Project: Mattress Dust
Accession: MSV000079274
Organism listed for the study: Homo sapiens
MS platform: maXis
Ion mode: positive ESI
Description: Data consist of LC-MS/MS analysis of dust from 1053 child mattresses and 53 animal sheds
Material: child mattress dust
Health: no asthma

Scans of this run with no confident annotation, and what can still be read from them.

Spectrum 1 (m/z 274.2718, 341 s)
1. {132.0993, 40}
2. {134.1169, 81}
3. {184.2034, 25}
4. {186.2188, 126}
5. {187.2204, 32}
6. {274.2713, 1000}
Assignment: Tentative composition C16H36NO2+. This scan alone may not settle the call.

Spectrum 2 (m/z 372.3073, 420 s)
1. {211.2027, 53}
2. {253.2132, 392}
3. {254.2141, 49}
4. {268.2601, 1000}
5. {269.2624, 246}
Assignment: Tentative composition C21H42NO4+.

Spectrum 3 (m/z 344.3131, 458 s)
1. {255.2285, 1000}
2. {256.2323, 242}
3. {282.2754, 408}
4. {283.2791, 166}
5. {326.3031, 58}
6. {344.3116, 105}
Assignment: Tentative composition C20H42NO3+. This scan alone may not settle the call. Some main peaks are unassigned, so the spectrum may be mixed.

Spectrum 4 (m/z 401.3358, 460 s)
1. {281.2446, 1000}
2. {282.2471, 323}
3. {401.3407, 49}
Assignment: C22H45N2O4+; most likely C22H44N2O4 as [M+H]+. No structure assigned.
Assigned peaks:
  m/z 281.2446 C18H33O2+
  m/z 401.3407 C22H45N2O4+ (precursor)
Candidates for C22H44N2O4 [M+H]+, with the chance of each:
  CCCCCCCCCCCCCCCC(=O)NCCN(CCO)CC(=O)O, p=0.46
  something else, p=0.54

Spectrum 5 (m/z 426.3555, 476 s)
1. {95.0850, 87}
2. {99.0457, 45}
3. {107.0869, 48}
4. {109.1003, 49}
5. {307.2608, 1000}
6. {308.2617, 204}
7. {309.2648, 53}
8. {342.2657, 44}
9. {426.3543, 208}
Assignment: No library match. Formula candidates: C25H48NO4+, score 0.71. Top candidate: [M+H]+ of C25H47NO4. If C25H48NO4+: peaks explained: 342.2657 C19H36NO4+, 307.2608 C20H35O2+, 109.1003 C8H13+, 107.0869 C8H11+, 99.0457 C5H7O2+, 95.0850 C7H11+.

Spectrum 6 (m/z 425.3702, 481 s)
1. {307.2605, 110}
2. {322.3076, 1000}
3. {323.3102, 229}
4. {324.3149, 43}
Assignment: [M+H]+ of C25H48N2O3; a weak lead is CCCCCCCCC=CCCCCCCCC(=O)NCCC[N+](C)(C)CC(=O)[O-] or something close to it.
Assigned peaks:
  m/z 307.2605 C20H35O2+
  m/z 322.3076 C21H40NO+
Candidates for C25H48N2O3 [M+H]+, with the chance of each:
  CCCCCCCCC=CCCCCCCCC(=O)NCCC[N+](C)(C)CC(=O)[O-], p=0.69
  something else, p=0.31

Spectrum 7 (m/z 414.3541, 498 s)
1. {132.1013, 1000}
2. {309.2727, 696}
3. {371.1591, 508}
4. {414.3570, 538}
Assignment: Tentative composition C24H48NO4+. This scan alone may not settle the call.

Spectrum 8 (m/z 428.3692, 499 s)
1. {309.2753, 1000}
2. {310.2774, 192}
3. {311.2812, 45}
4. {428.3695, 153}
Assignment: [M]+ of C25H50NO4; a weak lead is CCCCCCCCC=CCCCCCCCC(=O)OCC[N+](C)(CCO)CCO or something close to it.
Assigned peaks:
  m/z 309.2753 C20H37O2+
  m/z 428.3695 C25H50NO4+ (precursor)
Candidates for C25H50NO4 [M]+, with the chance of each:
  CCCCCCCCC=CCCCCCCCC(=O)OCC[N+](C)(CCO)CCO, p=0.59
  something else, p=0.41

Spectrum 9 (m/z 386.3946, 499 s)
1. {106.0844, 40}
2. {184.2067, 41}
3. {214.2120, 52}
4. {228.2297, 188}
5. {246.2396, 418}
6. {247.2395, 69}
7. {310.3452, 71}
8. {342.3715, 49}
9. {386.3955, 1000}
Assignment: Composition C24H52NO2+; not identified further.

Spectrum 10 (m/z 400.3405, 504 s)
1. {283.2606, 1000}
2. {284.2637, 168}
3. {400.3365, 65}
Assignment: Likely 2-(2-prop-2-ynoxyethoxy)ethyl hexadecanoate, C#CCOCCOCCOC(=O)CCCCCCCCCCCCCCC or a close isomer (C23H42O4, [M+NH4]+).
Assigned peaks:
  m/z 283.2606 C18H35O2+
Candidates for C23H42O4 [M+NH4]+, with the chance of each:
  2-(2-prop-2-ynoxyethoxy)ethyl hexadecanoate, C#CCOCCOCCOC(=O)CCCCCCCCCCCCCCC, p=0.74
  something else, p=0.26

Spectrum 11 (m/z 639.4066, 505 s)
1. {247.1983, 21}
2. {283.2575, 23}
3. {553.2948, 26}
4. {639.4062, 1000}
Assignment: Composition C33H60NaO10+; not identified further. This scan alone may not settle the call.

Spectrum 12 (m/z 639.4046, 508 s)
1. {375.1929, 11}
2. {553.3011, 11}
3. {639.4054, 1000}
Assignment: Tentative composition C35H59O10+. This scan alone may not settle the call.
Assigned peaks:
  m/z 553.3011 C29H45O10+ (loss of C6H14)
  m/z 639.4054 C35H59O10+ (precursor)
Candidates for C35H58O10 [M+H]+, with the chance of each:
  CCCCCCC1C(=O)OC(C)C(O)C=CC=CC=CC=CC=C(C)C(O)CC(O)CC(O)CC(O)CC(O)CC(O)CC1O, p=0.12
  something else, p=0.88

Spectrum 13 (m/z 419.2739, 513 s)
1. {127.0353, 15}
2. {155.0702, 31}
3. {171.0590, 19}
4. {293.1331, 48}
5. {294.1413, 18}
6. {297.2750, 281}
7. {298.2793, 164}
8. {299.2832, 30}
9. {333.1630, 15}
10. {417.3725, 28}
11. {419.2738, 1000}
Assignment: Tentative composition C23H40NaO5+. This ion alone may not settle the call.

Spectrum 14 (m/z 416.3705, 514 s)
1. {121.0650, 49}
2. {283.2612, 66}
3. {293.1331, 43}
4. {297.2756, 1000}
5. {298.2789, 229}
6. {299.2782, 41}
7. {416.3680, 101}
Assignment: Composition C24H50NO4+; not identified further. This scan alone may not settle the call.
Assigned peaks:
  m/z 121.0650 C8H9O+
  m/z 283.2612 C18H35O2+
  m/z 297.2756 C19H37O2+

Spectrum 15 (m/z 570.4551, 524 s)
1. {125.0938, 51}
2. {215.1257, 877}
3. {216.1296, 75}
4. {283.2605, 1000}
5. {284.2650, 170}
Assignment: C29H64NO9+; most likely C29H60O9 as [M+NH4]+. No structure assigned. This scan alone may not settle the call.
Assigned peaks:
  m/z 215.1257 C11H19O4+
  m/z 283.2605 C18H35O2+
Candidates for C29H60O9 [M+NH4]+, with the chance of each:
  CCCCCCCCCCCCCOCCOCCOCCOCCOCCOCCOCCOCCO, p=0.23
  CC(C)CCCCCCCCCCOCCOCCOCCOCCOCCOCCOCCOCCO, p=0.08
  something else, p=0.69
